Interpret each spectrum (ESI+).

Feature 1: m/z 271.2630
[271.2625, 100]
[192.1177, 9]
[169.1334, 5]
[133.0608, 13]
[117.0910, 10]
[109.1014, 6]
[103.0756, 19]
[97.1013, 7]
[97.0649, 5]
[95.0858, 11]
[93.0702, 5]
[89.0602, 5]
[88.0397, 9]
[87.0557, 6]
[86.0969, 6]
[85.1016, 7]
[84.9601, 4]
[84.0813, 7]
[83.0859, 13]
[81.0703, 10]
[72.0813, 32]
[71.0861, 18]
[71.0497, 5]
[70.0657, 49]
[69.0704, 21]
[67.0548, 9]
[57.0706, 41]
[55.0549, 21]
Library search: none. No confident formula. Small ions: 103.0756 C5H11O2+, 97.1013 C7H13+, 89.0602 C4H9O2+, 85.1016 C6H13+, 83.0859 C6H11+, 71.0861 C5H11+, 71.0497 C4H7O+, 70.0657 C4H8N+, 69.0704 C5H9+, 67.0548 C5H7+, 57.0706 C4H9+, 55.0549 C4H7+. Observed at 1.9 min.

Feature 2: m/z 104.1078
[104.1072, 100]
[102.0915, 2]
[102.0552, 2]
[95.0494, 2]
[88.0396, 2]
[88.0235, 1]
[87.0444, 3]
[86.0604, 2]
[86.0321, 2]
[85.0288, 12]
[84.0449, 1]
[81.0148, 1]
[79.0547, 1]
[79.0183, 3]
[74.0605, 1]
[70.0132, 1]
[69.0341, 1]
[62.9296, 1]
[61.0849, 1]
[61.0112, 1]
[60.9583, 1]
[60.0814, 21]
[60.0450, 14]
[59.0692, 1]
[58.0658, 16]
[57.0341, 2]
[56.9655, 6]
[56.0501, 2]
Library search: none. No confident formula. Losses from the precursor: C2H6O to 58.0658. Small ions: 102.0915 C5H12NO+, 60.0814 C3H10N+, 60.0450 C2H6NO+, 58.0658 C3H8N+. Observed at 2.2 min.

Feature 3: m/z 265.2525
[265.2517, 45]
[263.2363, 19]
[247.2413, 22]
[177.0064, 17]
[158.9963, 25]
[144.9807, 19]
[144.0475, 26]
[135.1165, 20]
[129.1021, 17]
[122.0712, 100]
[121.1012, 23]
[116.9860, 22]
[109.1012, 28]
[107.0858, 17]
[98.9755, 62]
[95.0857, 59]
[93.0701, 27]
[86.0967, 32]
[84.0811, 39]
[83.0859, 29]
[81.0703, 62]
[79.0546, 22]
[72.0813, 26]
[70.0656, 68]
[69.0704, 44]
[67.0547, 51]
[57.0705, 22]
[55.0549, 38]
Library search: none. No confident formula. Small ions: 135.1165 C10H15+, 121.1012 C9H13+, 109.1012 C8H13+, 107.0858 C8H11+, 95.0857 C7H11+, 93.0701 C7H9+, 83.0859 C6H11+, 81.0703 C6H9+, 79.0546 C6H7+, 69.0704 C5H9+, 67.0547 C5H7+, 57.0705 C4H9+, 55.0549 C4H7+. Observed at 1.9 min.

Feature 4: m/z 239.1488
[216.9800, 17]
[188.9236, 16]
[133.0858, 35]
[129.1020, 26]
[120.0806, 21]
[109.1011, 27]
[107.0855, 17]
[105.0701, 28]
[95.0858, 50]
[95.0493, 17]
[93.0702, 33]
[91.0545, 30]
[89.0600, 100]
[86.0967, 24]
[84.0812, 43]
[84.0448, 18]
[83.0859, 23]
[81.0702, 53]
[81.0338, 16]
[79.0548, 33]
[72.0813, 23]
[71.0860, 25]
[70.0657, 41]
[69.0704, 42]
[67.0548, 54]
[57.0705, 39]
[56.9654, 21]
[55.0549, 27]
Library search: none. No confident formula. Small ions: 120.0806 C8H10N+, 89.0600 C4H9O2+, 86.0967 C5H12N+, 84.0812 C5H10N+, 84.0448 C4H6NO+, 79.0548 C6H7+, 72.0813 C4H10N+, 71.0860 C5H11+, 70.0657 C4H8N+, 69.0704 C5H9+, 67.0548 C5H7+, 57.0705 C4H9+, 55.0549 C4H7+. Observed at 2.0 min.

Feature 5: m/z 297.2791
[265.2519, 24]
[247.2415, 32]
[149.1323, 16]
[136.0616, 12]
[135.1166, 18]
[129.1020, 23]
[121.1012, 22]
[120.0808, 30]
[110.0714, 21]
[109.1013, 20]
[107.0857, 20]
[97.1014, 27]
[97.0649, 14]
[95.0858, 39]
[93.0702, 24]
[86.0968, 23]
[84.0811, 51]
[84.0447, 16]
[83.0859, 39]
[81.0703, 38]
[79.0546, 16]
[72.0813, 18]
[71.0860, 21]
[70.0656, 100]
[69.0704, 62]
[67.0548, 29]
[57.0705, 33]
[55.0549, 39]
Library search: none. No confident formula. Small ions: 109.1013 C8H13+, 97.1014 C7H13+, 97.0649 C6H9O+, 95.0858 C7H11+, 93.0702 C7H9+, 86.0968 C5H12N+, 84.0811 C5H10N+, 84.0447 C4H6NO+, 83.0859 C6H11+, 81.0703 C6H9+, 79.0546 C6H7+, 72.0813 C4H10N+, 71.0860 C5H11+, 70.0656 C4H8N+, 69.0704 C5H9+, 67.0548 C5H7+, 57.0705 C4H9+, 55.0549 C4H7+. Observed at 2.0 min.

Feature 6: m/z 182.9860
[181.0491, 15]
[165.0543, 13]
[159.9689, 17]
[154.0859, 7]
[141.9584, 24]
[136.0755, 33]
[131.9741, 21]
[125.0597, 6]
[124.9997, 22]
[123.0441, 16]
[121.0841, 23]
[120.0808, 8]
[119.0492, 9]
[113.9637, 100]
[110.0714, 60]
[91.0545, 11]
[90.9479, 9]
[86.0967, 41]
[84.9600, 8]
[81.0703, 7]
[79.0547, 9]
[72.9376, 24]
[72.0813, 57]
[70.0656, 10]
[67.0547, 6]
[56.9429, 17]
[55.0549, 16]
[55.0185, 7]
Likely iron adduct ion: FeC5H7N2O2+. (p = 0.69). Observed at 2.1 min.

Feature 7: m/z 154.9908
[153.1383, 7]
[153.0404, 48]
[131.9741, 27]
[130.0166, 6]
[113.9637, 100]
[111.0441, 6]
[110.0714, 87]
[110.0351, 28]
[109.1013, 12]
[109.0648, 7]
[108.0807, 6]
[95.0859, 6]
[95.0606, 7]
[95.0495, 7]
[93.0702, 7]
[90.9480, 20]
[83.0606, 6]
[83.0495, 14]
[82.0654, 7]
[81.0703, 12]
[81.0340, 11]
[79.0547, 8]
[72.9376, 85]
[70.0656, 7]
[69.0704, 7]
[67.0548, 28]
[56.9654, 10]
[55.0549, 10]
Likely iron adduct ion: FeC4H7N2O+. (p = 0.94). Observed at 2.1 min.

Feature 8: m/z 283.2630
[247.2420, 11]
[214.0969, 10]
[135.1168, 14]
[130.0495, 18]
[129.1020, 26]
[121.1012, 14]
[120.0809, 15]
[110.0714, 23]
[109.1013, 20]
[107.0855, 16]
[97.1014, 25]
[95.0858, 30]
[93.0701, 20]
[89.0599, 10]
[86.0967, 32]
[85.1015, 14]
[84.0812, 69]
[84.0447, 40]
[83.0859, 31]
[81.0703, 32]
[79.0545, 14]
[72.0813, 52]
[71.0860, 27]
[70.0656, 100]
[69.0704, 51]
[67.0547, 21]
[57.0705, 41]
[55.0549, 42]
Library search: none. No confident formula. Losses from the precursor: 2 H2O to 247.2420. Small ions: 109.1013 C8H13+, 97.1014 C7H13+, 95.0858 C7H11+, 89.0599 C4H9O2+, 85.1015 C6H13+, 83.0859 C6H11+, 81.0703 C6H9+, 79.0545 C6H7+, 72.0813 C4H10N+, 71.0860 C5H11+, 70.0656 C4H8N+, 69.0704 C5H9+, 67.0547 C5H7+, 57.0705 C4H9+, 55.0549 C4H7+. Observed at 2.0 min.

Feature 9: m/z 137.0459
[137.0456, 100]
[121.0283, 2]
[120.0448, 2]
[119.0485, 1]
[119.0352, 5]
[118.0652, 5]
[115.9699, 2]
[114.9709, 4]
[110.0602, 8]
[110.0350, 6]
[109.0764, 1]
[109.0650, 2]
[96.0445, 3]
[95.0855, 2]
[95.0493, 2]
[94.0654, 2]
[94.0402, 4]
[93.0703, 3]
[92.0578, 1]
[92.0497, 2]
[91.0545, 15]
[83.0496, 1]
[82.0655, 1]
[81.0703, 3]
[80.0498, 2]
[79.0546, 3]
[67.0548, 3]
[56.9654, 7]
Ion C5H5N4O+, likely [M+H]+ of C5H4N4O; structure open. Observed at 1.9 min.

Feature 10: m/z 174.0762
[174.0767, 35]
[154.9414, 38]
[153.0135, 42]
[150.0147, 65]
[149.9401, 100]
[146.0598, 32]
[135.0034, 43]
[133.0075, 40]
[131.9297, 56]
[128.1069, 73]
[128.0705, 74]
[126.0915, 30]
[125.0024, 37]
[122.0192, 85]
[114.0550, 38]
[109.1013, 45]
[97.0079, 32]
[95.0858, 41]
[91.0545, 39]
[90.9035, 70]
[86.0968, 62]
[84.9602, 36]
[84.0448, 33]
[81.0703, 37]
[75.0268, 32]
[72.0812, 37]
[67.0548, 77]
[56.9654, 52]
Tentative composition C7H12NO4+. A better scan would help confirm this. Much of the strong signal is not assigned to this ion. Observed at 1.9 min.

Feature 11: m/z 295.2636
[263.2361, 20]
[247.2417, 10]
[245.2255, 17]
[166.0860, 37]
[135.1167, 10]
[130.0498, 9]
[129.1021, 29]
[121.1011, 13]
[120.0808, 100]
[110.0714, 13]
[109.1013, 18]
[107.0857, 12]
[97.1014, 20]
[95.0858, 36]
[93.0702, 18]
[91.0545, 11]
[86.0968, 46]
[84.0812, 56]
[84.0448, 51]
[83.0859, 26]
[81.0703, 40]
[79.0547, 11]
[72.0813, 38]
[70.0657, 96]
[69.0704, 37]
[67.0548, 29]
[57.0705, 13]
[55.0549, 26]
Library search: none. No confident formula. Small ions: 135.1167 C10H15+, 121.1011 C9H13+, 109.1013 C8H13+, 107.0857 C8H11+, 97.1014 C7H13+, 95.0858 C7H11+, 93.0702 C7H9+, 91.0545 C7H7+, 86.0968 C5H12N+, 84.0812 C5H10N+, 84.0448 C4H6NO+, 83.0859 C6H11+, 81.0703 C6H9+, 79.0547 C6H7+, 72.0813 C4H10N+, 70.0657 C4H8N+, 69.0704 C5H9+, 67.0548 C5H7+, 57.0705 C4H9+, 55.0549 C4H7+. Observed at 2.0 min.

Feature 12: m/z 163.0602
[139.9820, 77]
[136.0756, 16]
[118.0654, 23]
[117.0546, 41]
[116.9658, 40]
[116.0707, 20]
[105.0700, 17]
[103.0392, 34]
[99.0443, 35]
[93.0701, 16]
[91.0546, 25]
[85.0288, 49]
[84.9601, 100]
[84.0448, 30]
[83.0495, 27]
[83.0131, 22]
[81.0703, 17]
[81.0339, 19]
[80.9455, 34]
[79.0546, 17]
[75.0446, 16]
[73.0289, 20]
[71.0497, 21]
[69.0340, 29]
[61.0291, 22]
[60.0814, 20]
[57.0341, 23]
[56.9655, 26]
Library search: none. No confident formula. Losses from the precursor: CH2O2 to 117.0546, C2H4O2 to 103.0392, CH2O2 + H2O to 99.0443. Small ions: 117.0546 C5H9O3+, 103.0392 C4H7O3+, 99.0443 C5H7O2+, 93.0701 C7H9+, 85.0288 C4H5O2+, 84.0448 C4H6NO+, 83.0495 C5H7O+, 75.0446 C3H7O2+, 73.0289 C3H5O2+, 71.0497 C4H7O+, 69.0340 C4H5O+, 61.0291 C2H5O2+, 57.0341 C3H5O+. Observed at 1.9 min.

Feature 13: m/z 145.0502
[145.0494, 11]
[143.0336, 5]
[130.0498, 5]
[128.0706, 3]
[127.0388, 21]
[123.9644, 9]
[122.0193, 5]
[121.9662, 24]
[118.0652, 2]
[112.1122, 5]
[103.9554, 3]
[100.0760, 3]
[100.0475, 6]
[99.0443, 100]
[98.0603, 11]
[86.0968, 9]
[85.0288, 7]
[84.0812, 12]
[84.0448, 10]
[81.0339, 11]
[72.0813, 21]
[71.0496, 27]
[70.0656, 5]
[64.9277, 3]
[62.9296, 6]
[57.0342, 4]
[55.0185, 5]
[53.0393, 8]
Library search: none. No confident formula. Losses from the precursor: CH2O2 to 99.0443, CH2O2 + H2O to 81.0339, C2H2O3 to 71.0496. Small ions: 99.0443 C5H7O2+, 85.0288 C4H5O2+, 84.0448 C4H6NO+, 81.0339 C5H5O+, 71.0496 C4H7O+, 55.0185 C3H3O+, 53.0393 C4H5+. Observed at 2.2 min.

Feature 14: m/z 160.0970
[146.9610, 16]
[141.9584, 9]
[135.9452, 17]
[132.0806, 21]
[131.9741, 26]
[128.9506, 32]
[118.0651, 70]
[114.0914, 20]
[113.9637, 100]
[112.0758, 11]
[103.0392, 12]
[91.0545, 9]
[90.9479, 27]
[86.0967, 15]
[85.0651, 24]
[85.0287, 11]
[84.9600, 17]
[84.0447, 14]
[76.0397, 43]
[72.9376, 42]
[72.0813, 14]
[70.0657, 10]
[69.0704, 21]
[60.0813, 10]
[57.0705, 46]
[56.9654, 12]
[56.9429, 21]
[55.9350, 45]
Ion C7H14NO3+, likely [M+H]+ of C7H13NO3; structure open. Much of the strong signal is not assigned to this ion. Observed at 2.0 min.

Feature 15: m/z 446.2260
[315.1292, 3]
[244.0920, 3]
[141.1018, 3]
[136.0758, 4]
[130.0863, 4]
[130.0497, 5] C5H8NO3+
[129.1021, 28] C6H13N2O+
[120.0807, 7] C8H10N+
[116.0707, 5] C5H10NO2+
[115.0866, 5] C5H11N2O+
[115.0502, 5] C4H7N2O2+
[112.0870, 4] C5H10N3+
[110.0714, 14] C5H8N3+
[102.0552, 20] C4H8NO2+
[101.0711, 3]
[98.0603, 4] C5H8NO+
[88.0396, 4] C3H6NO2+
[87.0556, 5] C3H7N2O+
[86.0968, 34] C5H12N+
[84.0811, 51] C5H10N+
[84.0448, 33] C4H6NO+
[74.0605, 5] C3H8NO+
[72.0813, 25] C4H10N+
[71.0689, 4]
[70.0656, 100] C4H8N+
[60.0450, 8] C2H6NO+
[56.0502, 8] C3H6N+
[55.0549, 3]
Ion C18H32N5O8+, likely [M+H]+ of C18H31N5O8; structure open. (p = 0.88). Observed at 2.1 min.

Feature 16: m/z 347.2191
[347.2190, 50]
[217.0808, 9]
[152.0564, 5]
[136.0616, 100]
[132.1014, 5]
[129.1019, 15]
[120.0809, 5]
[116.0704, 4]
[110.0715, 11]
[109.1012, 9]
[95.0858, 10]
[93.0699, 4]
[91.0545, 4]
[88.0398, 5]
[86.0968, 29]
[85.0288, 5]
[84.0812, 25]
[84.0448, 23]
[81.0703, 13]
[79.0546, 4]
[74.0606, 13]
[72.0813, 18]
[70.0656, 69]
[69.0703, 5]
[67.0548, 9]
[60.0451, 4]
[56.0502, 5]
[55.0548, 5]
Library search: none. Ranked ion formulas (unconfirmed): C17H27N6O2+ 0.47. Small ions: 110.0715 C5H8N3+, 109.1012 C8H13+, 95.0858 C7H11+, 86.0968 C5H12N+, 84.0812 C5H10N+, 84.0448 C4H6NO+, 81.0703 C6H9+, 74.0606 C3H8NO+, 72.0813 C4H10N+, 70.0656 C4H8N+, 67.0548 C5H7+. Observed at 1.9 min.

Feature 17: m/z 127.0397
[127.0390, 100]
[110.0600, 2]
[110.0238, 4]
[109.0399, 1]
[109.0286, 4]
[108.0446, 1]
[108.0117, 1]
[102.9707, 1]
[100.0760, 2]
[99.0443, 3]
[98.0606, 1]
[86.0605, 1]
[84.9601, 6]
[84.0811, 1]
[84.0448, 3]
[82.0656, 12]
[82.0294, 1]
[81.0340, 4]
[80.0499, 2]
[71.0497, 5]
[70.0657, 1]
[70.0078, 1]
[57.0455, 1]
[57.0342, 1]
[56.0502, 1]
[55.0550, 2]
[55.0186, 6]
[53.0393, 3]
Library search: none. No confident formula. Losses from the precursor: H2O to 109.0286, CO to 99.0443, CH2O2 to 81.0340, C2H2O3 to 53.0393. Small ions: 109.0286 C6H5O2+, 99.0443 C5H7O2+, 81.0340 C5H5O+, 71.0497 C4H7O+, 57.0455 C2H5N2+, 57.0342 C3H5O+, 55.0550 C4H7+, 55.0186 C3H3O+, 53.0393 C4H5+. Observed at 2.2 min.

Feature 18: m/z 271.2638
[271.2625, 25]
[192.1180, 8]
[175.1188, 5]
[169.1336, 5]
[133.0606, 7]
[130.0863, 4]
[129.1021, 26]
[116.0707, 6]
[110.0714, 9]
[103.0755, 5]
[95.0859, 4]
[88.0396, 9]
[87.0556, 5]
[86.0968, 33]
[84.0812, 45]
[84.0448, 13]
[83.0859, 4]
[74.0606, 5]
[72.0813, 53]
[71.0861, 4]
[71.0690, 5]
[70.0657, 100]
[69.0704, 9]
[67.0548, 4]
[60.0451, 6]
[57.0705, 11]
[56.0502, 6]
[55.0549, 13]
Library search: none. No confident formula. Small ions: 70.0657 C4H8N+, 69.0704 C5H9+, 60.0451 C2H6NO+, 57.0705 C4H9+, 56.0502 C3H6N+, 55.0549 C4H7+. Observed at 2.0 min.

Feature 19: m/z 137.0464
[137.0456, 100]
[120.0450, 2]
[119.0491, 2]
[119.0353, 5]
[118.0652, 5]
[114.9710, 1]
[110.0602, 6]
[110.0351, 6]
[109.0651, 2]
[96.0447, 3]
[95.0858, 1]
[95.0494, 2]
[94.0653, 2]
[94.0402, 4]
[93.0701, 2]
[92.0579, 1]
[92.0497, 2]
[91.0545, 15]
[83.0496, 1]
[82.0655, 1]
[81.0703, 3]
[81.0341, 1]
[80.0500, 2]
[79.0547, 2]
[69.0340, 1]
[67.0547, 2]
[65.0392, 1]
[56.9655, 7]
Ion C5H5N4O+, likely [M+H]+ of C5H4N4O; structure open. Observed at 2.1 min.

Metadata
Organism: Mus musculus
Acquired on: Q Exactive Plus
Method: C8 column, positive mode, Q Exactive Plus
Time: 17 days after infection
Treatment: infected, carnitine
Material: liver
Health: acute Chagas disease
Strain: C3H/HeJ
Project: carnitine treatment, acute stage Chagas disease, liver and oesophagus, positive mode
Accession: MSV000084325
